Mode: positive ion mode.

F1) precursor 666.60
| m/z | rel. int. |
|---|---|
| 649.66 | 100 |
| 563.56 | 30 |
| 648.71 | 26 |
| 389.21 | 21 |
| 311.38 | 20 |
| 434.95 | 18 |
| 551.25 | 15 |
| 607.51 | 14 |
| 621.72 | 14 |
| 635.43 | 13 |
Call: Best ion formula, uncertain: C41H80NO5+. The call may need more than this one scan. tR 99.9 min. Energy setting: 35.

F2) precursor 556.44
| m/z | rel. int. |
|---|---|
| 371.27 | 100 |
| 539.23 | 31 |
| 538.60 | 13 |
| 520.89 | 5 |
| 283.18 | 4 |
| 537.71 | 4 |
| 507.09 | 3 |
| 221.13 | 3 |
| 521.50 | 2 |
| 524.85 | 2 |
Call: Best ion formula, uncertain: C28H62NO9+. The call may need more than this one scan. tR 98.1 min. Energy setting: 35.

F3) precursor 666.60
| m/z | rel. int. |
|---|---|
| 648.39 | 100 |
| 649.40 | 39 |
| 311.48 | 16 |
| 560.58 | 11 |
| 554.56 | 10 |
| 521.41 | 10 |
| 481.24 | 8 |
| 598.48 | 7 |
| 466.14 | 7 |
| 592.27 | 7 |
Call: Best ion formula, uncertain: C41H80NO5+. The call may need more than this one scan. tR 99.1 min. Energy setting: 35.

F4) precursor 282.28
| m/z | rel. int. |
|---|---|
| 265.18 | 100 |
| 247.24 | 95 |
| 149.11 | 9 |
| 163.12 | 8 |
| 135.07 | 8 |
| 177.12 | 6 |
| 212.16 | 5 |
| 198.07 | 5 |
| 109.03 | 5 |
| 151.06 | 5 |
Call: Best ion formula, uncertain: C18H36NO+. The call may need more than this one scan. tR 99.3 min. Energy setting: 35.

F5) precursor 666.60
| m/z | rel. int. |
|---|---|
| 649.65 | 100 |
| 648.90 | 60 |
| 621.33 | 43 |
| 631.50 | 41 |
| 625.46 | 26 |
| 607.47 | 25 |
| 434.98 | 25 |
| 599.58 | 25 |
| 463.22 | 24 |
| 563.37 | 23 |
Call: Best ion formula, uncertain: C41H80NO5+. The call may need more than this one scan. tR 98.5 min. Energy setting: 35.

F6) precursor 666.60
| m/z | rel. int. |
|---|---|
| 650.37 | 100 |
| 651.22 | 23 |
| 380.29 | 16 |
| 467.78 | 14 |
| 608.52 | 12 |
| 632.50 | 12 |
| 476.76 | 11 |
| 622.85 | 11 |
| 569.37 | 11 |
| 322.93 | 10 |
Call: Best ion formula, uncertain: C41H80NO5+. The call may need more than this one scan. tR 99.2 min. Energy setting: 35.

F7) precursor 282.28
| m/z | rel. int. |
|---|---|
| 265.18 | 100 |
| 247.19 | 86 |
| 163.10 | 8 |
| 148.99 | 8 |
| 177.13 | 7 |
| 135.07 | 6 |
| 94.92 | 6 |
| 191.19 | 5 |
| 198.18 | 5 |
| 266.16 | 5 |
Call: Best ion formula, uncertain: C18H36NO+. The call may need more than this one scan. tR 98.8 min. Energy setting: 35.

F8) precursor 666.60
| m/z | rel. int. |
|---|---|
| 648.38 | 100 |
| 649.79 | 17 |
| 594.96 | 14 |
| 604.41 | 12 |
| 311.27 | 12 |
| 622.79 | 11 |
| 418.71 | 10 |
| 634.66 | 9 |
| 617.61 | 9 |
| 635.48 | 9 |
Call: Best ion formula, uncertain: C41H80NO5+. The call may need more than this one scan. tR 100.0 min. Energy setting: 35.

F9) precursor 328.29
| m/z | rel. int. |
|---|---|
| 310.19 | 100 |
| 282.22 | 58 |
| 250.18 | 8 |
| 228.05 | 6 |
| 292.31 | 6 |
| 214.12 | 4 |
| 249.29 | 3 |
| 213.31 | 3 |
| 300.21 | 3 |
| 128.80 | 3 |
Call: Best ion formula, uncertain: C19H38NO3+. The call may need more than this one scan. tR 98.5 min. Energy setting: 35.

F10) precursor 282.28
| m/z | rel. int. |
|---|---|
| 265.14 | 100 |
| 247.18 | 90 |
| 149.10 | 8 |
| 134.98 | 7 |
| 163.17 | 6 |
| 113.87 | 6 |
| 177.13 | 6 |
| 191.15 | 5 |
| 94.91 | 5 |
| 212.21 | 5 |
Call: Best ion formula, uncertain: C18H36NO+. The call may need more than this one scan. tR 100.3 min. Energy setting: 35.

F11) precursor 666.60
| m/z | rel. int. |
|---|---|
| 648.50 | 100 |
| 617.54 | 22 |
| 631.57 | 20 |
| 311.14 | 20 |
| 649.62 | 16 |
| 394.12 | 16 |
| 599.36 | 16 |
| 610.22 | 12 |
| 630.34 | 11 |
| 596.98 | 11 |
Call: Best ion formula, uncertain: C41H80NO5+. The call may need more than this one scan. tR 100.0 min. Energy setting: 35.

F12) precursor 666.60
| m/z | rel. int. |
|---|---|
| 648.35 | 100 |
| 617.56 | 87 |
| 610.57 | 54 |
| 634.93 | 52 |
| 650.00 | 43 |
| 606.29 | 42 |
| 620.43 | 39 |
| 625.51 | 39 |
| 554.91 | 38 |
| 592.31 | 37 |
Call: Best ion formula, uncertain: C41H80NO5+. The call may need more than this one scan. tR 98.2 min. Energy setting: 35.

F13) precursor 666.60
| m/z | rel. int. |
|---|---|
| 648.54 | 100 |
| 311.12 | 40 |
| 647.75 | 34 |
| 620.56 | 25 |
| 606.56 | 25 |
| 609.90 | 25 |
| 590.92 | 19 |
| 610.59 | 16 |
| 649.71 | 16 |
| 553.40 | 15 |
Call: Best ion formula, uncertain: C41H80NO5+. The call may need more than this one scan. tR 101.0 min. Energy setting: 35.

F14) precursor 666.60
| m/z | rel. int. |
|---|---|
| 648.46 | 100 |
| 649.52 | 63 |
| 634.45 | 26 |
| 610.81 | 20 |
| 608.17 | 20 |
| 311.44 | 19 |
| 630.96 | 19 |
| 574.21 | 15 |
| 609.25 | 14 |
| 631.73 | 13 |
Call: Best ion formula, uncertain: C41H80NO5+. The call may need more than this one scan. tR 99.2 min. Energy setting: 35.

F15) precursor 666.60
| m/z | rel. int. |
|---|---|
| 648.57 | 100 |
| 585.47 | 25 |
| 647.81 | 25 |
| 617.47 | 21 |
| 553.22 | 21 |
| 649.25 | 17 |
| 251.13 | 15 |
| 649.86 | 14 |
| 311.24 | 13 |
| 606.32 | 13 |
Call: Best ion formula, uncertain: C41H80NO5+. The call may need more than this one scan. tR 100.9 min. Energy setting: 35.

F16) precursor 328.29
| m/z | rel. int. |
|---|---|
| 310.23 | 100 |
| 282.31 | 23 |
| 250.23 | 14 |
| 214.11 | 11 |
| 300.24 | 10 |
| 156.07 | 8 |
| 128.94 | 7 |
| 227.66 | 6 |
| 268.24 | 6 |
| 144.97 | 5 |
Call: Best ion formula, uncertain: C19H38NO3+. The call may need more than this one scan. tR 101.0 min. Energy setting: 35.

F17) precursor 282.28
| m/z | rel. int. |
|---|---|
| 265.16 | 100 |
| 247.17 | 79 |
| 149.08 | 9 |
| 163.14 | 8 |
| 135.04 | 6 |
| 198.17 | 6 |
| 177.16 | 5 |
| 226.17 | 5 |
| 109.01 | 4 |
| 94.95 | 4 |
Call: Best ion formula, uncertain: C18H36NO+. The call may need more than this one scan. tR 99.8 min. Energy setting: 35.

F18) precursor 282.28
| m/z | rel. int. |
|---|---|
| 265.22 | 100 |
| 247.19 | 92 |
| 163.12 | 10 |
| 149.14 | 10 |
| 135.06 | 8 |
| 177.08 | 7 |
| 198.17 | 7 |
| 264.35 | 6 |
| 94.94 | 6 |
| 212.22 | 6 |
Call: Best ion formula, uncertain: C18H36NO+. The call may need more than this one scan. tR 98.4 min. Energy setting: 35.

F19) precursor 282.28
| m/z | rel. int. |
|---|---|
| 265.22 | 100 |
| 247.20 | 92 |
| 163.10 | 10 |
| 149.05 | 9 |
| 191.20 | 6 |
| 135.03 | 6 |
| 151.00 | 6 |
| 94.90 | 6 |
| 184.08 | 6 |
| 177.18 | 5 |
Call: Best ion formula, uncertain: C18H36NO+. The call may need more than this one scan. tR 100.2 min. Energy setting: 35.

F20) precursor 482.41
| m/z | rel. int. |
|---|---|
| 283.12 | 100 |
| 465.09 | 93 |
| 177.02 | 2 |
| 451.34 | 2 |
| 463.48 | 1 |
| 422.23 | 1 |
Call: Best ion formula, uncertain: C25H56NO7+. The call may need more than this one scan. tR 101.3 min. Energy setting: 35.

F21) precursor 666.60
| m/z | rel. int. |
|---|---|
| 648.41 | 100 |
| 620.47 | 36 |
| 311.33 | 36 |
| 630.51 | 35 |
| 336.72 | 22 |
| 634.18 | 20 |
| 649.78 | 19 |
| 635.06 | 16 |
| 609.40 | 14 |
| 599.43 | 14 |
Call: Best ion formula, uncertain: C41H80NO5+. The call may need more than this one scan. tR 98.7 min. Energy setting: 35.

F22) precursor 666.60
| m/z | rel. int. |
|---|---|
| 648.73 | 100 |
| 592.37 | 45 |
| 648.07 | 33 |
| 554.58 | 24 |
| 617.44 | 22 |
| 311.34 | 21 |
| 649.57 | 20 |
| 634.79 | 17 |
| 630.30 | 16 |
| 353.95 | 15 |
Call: Best ion formula, uncertain: C41H80NO5+. The call may need more than this one scan. tR 100.5 min. Energy setting: 35.

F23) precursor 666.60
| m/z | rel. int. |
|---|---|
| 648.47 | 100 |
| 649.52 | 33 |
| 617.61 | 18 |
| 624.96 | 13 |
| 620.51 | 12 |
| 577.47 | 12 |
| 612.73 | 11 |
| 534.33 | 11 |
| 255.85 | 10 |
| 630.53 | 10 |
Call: Best ion formula, uncertain: C41H80NO5+. The call may need more than this one scan. tR 98.6 min. Energy setting: 35.

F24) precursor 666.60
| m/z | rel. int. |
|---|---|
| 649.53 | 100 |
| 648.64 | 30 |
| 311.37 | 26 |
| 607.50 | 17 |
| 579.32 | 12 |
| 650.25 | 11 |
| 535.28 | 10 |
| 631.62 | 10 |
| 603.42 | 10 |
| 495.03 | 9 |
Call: Best ion formula, uncertain: C41H80NO5+. The call may need more than this one scan. tR 100.8 min. Energy setting: 35.

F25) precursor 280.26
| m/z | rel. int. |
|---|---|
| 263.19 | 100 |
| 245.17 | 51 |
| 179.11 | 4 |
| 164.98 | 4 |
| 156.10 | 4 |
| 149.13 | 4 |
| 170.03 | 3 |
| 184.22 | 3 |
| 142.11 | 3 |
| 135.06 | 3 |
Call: Best ion formula, uncertain: C18H34NO+. The call may need more than this one scan. tR 101.1 min. Energy setting: 35.

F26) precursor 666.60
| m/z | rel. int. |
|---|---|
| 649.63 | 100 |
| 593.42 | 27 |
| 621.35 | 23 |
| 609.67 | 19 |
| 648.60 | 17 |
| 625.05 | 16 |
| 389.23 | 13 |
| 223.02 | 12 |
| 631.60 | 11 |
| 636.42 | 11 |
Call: Best ion formula, uncertain: C41H80NO5+. The call may need more than this one scan. tR 99.5 min. Energy setting: 35.

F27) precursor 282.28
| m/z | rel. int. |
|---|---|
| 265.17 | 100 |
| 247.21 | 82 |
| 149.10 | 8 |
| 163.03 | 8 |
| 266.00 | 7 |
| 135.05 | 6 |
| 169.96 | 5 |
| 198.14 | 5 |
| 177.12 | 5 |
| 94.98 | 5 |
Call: Best ion formula, uncertain: C18H36NO+. The call may need more than this one scan. tR 99.3 min. Energy setting: 35.

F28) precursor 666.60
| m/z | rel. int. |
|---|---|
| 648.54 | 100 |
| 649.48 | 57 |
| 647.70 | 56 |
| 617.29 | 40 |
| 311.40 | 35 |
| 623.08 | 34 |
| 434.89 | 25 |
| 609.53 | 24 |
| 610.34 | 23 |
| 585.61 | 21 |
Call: Best ion formula, uncertain: C41H80NO5+. The call may need more than this one scan. tR 100.6 min. Energy setting: 35.

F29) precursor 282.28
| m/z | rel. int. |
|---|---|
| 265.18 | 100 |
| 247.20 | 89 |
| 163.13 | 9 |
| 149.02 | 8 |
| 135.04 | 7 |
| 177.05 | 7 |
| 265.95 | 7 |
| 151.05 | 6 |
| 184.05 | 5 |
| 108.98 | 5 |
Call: Best ion formula, uncertain: C18H36NO+. The call may need more than this one scan. tR 98.9 min. Energy setting: 35.

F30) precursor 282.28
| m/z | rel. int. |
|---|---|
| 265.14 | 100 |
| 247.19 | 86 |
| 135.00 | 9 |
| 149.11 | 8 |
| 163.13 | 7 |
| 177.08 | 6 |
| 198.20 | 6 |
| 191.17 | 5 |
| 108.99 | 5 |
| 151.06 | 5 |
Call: Best ion formula, uncertain: C18H36NO+. The call may need more than this one scan. tR 98.3 min. Energy setting: 35.

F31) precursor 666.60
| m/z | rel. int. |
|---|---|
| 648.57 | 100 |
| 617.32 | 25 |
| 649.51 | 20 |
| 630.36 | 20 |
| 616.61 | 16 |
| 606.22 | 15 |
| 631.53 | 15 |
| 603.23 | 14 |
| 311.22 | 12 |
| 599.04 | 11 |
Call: Best ion formula, uncertain: C41H80NO5+. The call may need more than this one scan. tR 101.1 min. Energy setting: 35.

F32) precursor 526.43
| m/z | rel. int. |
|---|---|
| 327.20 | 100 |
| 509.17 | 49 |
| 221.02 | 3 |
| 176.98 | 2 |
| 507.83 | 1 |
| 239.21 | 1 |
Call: Best ion formula, uncertain: C27H60NO8+. The call may need more than this one scan. Confidence 0.78. tR 101.1 min. Energy setting: 35.
Possible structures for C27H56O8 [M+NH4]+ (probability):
CCCCCCCCCCCCCOCCOCCOCCOCCOCCOCCOCCO (0.06)
CCCCCCCCCCCC(C)OCCOCCOCCOCCOCCOCCOCCO (in silico) (0.04)
not listed (0.90)

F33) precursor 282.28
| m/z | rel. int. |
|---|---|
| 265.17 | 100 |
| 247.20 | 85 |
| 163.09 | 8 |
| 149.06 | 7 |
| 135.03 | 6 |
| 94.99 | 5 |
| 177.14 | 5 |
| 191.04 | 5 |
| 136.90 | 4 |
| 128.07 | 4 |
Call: Best ion formula, uncertain: C18H36NO+. The call may need more than this one scan. tR 99.8 min. Energy setting: 35.

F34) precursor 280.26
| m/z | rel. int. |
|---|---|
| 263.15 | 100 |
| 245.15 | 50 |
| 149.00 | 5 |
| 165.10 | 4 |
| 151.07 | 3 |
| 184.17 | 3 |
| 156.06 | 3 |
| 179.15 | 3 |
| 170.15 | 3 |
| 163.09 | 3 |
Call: Best ion formula, uncertain: C18H34NO+. The call may need more than this one scan. tR 101.1 min. Energy setting: 35.

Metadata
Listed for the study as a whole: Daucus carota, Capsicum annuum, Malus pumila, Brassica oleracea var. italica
Mass spectrometer: LTQ-FT (Thermo Fisher Scientific)
Run details: isolate: KDRI2022_SE62_KP001; organism: Malus pumila; tissue: fruit
Data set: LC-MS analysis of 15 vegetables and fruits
